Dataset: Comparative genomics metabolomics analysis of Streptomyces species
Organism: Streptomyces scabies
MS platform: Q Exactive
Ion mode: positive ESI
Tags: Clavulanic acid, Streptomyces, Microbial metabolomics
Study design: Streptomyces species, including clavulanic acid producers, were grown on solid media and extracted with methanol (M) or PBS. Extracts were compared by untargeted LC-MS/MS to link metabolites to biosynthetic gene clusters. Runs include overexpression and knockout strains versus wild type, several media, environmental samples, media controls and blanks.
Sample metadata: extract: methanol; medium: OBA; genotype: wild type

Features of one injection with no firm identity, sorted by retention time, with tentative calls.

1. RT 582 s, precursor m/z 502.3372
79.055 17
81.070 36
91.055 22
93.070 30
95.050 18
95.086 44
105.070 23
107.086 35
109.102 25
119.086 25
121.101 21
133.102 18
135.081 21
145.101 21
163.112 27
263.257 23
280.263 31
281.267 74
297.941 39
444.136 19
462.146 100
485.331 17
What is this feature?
Best ion formula, uncertain: C26H48NO8+. Confidence 0.80.

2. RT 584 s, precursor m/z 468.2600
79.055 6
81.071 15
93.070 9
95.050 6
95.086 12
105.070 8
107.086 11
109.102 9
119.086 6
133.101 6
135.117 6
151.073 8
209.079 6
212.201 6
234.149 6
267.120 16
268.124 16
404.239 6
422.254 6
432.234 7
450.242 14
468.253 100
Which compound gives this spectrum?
Low-mass fragments fit 107.086 C8H11+, 95.086 C7H11+, 93.070 C7H9+.

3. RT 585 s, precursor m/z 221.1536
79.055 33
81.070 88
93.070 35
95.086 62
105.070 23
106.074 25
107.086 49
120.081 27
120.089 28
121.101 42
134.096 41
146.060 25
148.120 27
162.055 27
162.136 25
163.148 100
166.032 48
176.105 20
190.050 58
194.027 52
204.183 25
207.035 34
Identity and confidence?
Low-mass fragments fit 163.148 C12H19+, 95.086 C7H11+, 81.070 C6H9+.

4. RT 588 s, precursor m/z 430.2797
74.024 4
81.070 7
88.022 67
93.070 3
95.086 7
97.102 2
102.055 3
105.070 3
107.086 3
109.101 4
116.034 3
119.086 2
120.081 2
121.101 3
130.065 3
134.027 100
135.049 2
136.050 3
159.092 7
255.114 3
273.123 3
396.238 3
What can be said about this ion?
Best ion formula, uncertain: C22H40NO7+. Another ion of the same compound would help confirm this. Some main peaks are unassigned, so the spectrum may be mixed.

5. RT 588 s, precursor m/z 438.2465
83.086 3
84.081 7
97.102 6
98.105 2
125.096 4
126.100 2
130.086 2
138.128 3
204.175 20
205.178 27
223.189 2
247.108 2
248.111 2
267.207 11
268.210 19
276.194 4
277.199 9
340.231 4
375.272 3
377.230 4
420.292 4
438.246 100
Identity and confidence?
Mass differences fit C6H10O5 to 276.194. Low-mass fragments fit 125.096 C8H13O+, 97.102 C7H13+, 84.081 C5H10N+.

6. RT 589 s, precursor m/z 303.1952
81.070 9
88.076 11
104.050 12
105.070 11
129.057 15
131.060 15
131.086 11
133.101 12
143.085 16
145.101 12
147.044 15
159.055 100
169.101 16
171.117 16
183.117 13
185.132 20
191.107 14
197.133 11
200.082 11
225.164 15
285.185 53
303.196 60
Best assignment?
Peaks explained: 285.185 C19H25O2+, 185.132 C14H17+. Composition C19H27O3+; not identified further. Confidence 0.97.
Ranked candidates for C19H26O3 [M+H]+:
19-hydroxyandrost-4-ene-3,17-dione, CC12CCC3C(CCC4=CC(=O)CCC43CO)C1CCC2=O: 0.25
CC12CCC3C(CCC4CC(=O)C5OC5C43C)C1CCC2=O: 0.11
formestane, CC12CCC3C(CCC4=C(O)C(=O)CCC43C)C1CCC2=O: 0.07
CC12CCC3C(CC(=O)C45OC4CCCC35C)C1CCC2=O: 0.06
other: 0.51

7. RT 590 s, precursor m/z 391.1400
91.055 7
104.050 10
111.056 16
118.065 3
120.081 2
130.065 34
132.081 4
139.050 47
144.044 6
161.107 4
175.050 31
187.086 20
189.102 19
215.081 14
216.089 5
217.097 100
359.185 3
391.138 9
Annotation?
Assigned ions: 217.097 C12H13N2O2+, 139.050 C6H7N2O2+. C21H19N4O4+; most likely C21H18N4O4 as [M+H]+. No structure assigned. Class: Carboxylic acids and derivatives. Confidence 0.85.

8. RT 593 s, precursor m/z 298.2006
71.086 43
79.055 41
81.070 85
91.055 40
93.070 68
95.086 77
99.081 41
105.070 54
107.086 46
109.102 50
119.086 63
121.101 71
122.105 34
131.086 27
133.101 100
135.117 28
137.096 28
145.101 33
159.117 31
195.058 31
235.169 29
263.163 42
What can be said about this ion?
Low-mass fragments fit 133.101 C10H13+, 95.086 C7H11+, 81.070 C6H9+.

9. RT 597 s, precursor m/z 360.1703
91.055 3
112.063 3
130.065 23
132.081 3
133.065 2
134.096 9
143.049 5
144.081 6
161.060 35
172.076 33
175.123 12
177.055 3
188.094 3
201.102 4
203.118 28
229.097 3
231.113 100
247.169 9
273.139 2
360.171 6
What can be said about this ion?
C22H22N3O2+; most likely C22H21N3O2 as [M+H]+. No structure assigned. Confidence 0.89.

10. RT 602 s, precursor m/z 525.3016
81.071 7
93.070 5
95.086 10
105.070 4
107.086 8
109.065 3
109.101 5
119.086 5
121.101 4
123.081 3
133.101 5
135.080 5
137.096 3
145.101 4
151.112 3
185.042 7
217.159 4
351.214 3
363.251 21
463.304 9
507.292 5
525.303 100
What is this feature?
Best ion formula, uncertain: C26H46NaO9+. Another ion of the same compound would help confirm this. Confidence 0.73.

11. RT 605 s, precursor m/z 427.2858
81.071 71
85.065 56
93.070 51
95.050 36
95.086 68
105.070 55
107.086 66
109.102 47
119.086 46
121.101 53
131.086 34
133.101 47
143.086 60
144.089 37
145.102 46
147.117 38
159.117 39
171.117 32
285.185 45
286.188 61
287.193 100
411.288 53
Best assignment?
Low-mass fragments fit 143.086 C11H11+, 107.086 C8H11+, 95.086 C7H11+.

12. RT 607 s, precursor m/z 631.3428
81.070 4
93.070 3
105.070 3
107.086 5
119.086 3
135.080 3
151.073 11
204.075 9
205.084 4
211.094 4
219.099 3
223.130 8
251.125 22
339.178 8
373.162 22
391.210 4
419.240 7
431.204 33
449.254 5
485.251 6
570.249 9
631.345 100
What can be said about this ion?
Low-mass fragments fit 107.086 C8H11+, 105.070 C8H9+, 81.070 C6H9+.

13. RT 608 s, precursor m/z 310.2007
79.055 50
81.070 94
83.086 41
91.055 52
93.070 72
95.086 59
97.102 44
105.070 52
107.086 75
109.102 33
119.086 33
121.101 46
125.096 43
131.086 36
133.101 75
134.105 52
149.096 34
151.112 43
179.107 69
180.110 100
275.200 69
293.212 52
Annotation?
Low-mass fragments fit 133.101 C10H13+, 107.086 C8H11+, 81.070 C6H9+.

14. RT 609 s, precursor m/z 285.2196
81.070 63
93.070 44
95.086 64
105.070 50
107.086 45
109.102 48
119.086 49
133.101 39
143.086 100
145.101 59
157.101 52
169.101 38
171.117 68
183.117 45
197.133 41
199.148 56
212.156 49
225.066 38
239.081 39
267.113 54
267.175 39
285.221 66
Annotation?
Low-mass fragments fit 171.117 C13H15+, 143.086 C11H11+, 95.086 C7H11+.

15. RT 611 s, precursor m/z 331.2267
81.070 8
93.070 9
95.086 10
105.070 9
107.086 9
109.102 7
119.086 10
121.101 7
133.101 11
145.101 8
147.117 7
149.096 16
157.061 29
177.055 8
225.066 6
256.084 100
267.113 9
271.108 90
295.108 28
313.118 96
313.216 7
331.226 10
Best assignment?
Best ion formula, uncertain: C21H31O3+. Some main peaks are unassigned, so the spectrum may be mixed.

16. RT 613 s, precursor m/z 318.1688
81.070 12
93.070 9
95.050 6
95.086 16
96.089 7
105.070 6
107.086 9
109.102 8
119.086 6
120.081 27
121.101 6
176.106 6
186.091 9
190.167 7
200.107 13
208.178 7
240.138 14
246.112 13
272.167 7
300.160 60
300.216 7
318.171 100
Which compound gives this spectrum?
Mass differences fit H2O to 300.160. Low-mass fragments fit 120.081 C8H10N+, 95.086 C7H11+, 81.070 C6H9+.

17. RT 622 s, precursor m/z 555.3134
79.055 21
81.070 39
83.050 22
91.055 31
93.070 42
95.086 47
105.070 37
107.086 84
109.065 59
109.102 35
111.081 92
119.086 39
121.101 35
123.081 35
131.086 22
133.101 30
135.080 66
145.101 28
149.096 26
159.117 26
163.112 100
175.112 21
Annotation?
Tentative formulas, best first: C27H48NaO10+ 0.27. Low-mass fragments fit 163.112 C11H15O+, 111.081 C7H11O+, 107.086 C8H11+.

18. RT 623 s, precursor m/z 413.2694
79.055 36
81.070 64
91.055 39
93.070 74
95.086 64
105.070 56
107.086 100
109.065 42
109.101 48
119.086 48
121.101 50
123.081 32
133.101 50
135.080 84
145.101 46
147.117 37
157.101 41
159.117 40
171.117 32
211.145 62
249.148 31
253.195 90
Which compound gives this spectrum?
Low-mass fragments fit 135.080 C9H11O+, 107.086 C8H11+, 93.070 C7H9+.

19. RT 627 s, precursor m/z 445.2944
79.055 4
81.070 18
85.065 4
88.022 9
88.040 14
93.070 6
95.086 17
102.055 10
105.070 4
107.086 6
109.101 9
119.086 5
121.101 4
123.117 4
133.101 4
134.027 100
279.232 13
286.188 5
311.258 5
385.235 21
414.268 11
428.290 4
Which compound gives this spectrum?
Low-mass fragments fit 95.086 C7H11+, 88.040 C3H6NO2+, 81.070 C6H9+.

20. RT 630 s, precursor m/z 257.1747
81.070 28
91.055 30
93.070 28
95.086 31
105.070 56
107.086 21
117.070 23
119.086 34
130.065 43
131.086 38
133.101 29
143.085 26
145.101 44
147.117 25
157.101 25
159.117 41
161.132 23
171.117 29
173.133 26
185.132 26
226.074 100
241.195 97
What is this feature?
Best ion formula, uncertain: C14H25O4+. Confidence 0.62.

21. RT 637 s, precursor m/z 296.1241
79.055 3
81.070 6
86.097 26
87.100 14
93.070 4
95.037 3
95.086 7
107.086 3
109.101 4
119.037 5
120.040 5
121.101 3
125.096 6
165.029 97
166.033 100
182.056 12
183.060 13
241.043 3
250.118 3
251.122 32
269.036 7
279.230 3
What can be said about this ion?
Low-mass fragments fit 165.029 C7H5N2O3+, 95.086 C7H11+, 86.097 C5H12N+.

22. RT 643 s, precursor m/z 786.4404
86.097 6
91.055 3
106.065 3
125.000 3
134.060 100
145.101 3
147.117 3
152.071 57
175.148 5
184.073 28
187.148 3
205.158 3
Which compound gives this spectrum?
Low-mass fragments fit 152.071 C8H10NO2+, 86.097 C5H12N+.
